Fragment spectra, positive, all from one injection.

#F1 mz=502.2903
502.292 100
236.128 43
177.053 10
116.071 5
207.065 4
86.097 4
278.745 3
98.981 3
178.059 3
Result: Low-mass fragments fit 116.071 C5H10NO2+, 86.097 C5H12N+. Candidate ion formulas, none certain: C27H40N3O6+ 0.38. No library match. Eluted at 402 s.

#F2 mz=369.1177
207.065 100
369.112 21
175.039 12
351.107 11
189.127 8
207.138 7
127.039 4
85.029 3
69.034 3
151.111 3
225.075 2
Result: Precursor loses H2O to 351.107, C6H10O5 to 207.065. [M+H-H2O]+ of C17H22O10; a weak lead is Sinapoylhexoside, COc1cc(C=CC(=O)OC2OC(CO)C(O)C(O)C2O)cc(OC)c1O or something close to it. Likely class: Cinnamic acids and derivatives. Estimated probability 0.65. Eluted at 327 s.
Structure candidates for C17H22O10 [M+H-H2O]+, most likely first: Sinapoylhexoside, COc1cc(C=CC(=O)OC2OC(CO)C(O)C(O)C2O)cc(OC)c1O: 0.14; COc1cc(C=CC(=O)OC(C=O)C(O)C(O)C(O)CO)cc(OC)c1O: 0.07; COc1cc(C=CC(=O)OC2C(O)OC(CO)C(O)C2O)cc(OC)c1O (in silico): 0.03; something else: 0.76

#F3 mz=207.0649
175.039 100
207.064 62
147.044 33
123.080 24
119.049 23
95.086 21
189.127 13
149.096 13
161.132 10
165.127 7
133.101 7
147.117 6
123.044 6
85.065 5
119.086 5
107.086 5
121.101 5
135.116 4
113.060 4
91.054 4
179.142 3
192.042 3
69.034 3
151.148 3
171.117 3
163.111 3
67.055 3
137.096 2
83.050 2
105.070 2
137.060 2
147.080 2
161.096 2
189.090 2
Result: Precursor loses CH4O to 175.039, C2H4O2 to 147.044. Likely Sinapic acid, COc1cc(C=CC(=O)O)cc(OC)c1O (C11H12O5, [M+H-H2O]+). Likely class: Cinnamic acids and derivatives. Estimated probability 0.79. Eluted at 383 s.
Structure candidates for C11H12O5 [M+H-H2O]+, most likely first: Sinapic acid, COc1cc(C=CC(=O)O)cc(OC)c1O: 0.79; something else: 0.21

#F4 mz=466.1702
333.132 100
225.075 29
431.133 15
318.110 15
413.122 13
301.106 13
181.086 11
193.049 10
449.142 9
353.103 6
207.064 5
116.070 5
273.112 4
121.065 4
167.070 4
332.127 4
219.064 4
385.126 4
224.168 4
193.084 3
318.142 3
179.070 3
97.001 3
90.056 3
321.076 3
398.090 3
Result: Precursor loses H2O + NH3 to 431.133. Likely formula C22H24O10 ([M+NH4]+, ion C22H28NO10+). Estimated probability 0.82. Eluted at 364 s.
Structure candidates for C22H24O10 [M+NH4]+, most likely first: COc1cc(C2C(C(=O)O)C(C(=O)O)C2c2cc(OC)c(O)c(OC)c2)cc(OC)c1O (in silico): 0.10; COc1cc(C2C(C(=O)O)C(C(=O)O)C2c2cc(O)c(OC)c(OC)c2)cc(O)c1OC (in silico): 0.04; something else: 0.86

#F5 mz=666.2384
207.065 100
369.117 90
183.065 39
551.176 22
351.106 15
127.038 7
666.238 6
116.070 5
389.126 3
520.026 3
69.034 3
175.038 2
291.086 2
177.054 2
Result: Low-mass fragments fit 127.038 C6H7O3+. Candidate ion formulas, none certain: C31H40NO15+ 0.78. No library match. Eluted at 392 s.

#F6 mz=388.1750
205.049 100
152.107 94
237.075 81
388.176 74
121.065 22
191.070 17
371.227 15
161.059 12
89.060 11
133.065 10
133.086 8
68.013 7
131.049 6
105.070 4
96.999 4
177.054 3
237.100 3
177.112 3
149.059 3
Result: Ion formula probably C21H26NO6+. Estimated probability 0.57. Eluted at 349 s.

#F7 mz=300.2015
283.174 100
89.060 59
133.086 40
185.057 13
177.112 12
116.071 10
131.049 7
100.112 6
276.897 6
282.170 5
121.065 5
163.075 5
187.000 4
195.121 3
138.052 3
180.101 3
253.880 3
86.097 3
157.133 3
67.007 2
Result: Precursor loses NH3 to 283.174. Likely Hexaethylene glycol, OCCOCCOCCOCCOCCOCCO (C12H26O7, [M+NH4]+). Likely class: Organooxygen compounds. Estimated probability 0.90. Eluted at 159 s.
Structure candidates for C12H26O7 [M+NH4]+, most likely first: Hexaethylene glycol, OCCOCCOCCOCCOCCOCCO: 0.90; something else: 0.10

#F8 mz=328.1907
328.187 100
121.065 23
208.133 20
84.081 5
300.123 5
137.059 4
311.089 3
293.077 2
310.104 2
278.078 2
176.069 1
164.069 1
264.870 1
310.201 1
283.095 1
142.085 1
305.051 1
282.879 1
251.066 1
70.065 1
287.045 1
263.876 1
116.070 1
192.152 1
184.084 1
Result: Low-mass fragments fit 121.065 C8H9O+, 84.081 C5H10N+. Commonly read as 84.081 (lysine or pipecolate immonium), though other structures fit. Candidate ion formulas, none certain: C20H26NO3+ 0.68. Top candidate: [M+H]+ of C20H25NO3. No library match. Eluted at 409 s.

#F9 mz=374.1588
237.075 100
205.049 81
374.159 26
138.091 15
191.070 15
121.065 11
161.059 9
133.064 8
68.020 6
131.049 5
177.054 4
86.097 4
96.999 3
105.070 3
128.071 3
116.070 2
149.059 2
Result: Ion formula probably C20H24NO6+. Estimated probability 0.55. Eluted at 340 s.

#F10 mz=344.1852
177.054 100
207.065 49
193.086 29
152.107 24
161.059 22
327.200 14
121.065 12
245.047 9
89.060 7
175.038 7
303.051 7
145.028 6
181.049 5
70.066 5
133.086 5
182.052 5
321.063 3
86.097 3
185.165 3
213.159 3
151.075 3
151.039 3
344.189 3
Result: Ion formula probably C20H26NO4+. Estimated probability 0.75. Eluted at 396 s.

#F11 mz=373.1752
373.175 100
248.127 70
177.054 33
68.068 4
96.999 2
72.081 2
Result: Ion formula probably C20H25N2O5+. Estimated probability 0.66. Eluted at 312 s.

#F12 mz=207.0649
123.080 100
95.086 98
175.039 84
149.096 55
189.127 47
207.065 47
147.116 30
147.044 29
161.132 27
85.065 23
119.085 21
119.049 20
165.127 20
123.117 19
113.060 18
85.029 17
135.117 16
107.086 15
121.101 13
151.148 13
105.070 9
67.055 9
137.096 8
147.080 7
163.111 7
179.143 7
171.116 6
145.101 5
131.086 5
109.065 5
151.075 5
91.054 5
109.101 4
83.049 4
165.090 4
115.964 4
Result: Precursor loses CH4O to 175.039, C2H4O2 to 147.044. [M+H-H2O]+ of C11H12O5; best candidate, uncertain: Sinapic acid, COc1cc(C=CC(=O)O)cc(OC)c1O. Eluted at 313 s.

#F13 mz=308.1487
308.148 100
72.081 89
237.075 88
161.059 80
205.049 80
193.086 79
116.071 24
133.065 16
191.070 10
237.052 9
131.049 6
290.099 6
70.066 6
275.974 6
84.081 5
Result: Likely formula C16H21NO5 ([M+H]+, ion C16H22NO5+). Estimated probability 0.86. Eluted at 168 s.

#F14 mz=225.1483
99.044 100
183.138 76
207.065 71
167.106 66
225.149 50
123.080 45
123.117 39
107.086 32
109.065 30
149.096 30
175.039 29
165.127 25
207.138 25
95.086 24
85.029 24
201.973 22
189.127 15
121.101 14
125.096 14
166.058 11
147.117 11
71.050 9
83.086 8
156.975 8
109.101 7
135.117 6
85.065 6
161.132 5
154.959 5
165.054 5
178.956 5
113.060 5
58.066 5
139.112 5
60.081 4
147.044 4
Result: Precursor loses H2O to 207.138, 2 H2O to 189.127, C2H2O to 183.138, C2H4O2 to 165.127. Likely formula C13H20O3 ([M+H]+, ion C13H21O3+). Estimated probability 0.81. Eluted at 310 s.

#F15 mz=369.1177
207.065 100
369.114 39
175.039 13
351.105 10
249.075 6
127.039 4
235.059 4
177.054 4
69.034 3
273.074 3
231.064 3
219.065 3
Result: Precursor loses C6H10O5 to 207.065. [M+H-H2O]+ of C17H22O10; a weak lead is Sinapoylhexoside, COc1cc(C=CC(=O)OC2OC(CO)C(O)C(O)C2O)cc(OC)c1O or something close to it. Likely class: Cinnamic acids and derivatives. Estimated probability 0.63. Eluted at 361 s.
Structure candidates for C17H22O10 [M+H-H2O]+, most likely first: Sinapoylhexoside, COc1cc(C=CC(=O)OC2OC(CO)C(O)C(O)C2O)cc(OC)c1O: 0.14; COc1cc(C=CC(=O)OC(C=O)C(O)C(O)C(O)CO)cc(OC)c1O: 0.07; COc1cc(C=CC(=O)OC2C(O)OC(CO)C(O)C2O)cc(OC)c1O (in silico): 0.03; something else: 0.76

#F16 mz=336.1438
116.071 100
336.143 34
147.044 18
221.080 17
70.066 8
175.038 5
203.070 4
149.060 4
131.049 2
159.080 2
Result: Likely formula C17H21NO6 ([M+H]+, ion C17H22NO6+). Estimated probability 0.71. Eluted at 358 s.

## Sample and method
Organism: Solanum cladotrichum
Mass spectrometer: Q Exactive Plus
Preparation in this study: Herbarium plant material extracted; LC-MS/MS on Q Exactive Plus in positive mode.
Material: herbarium plant specimen
Method: positive mode, Q Exactive Plus
Title: RFA Herbarium Solanum samples 2018
Accession: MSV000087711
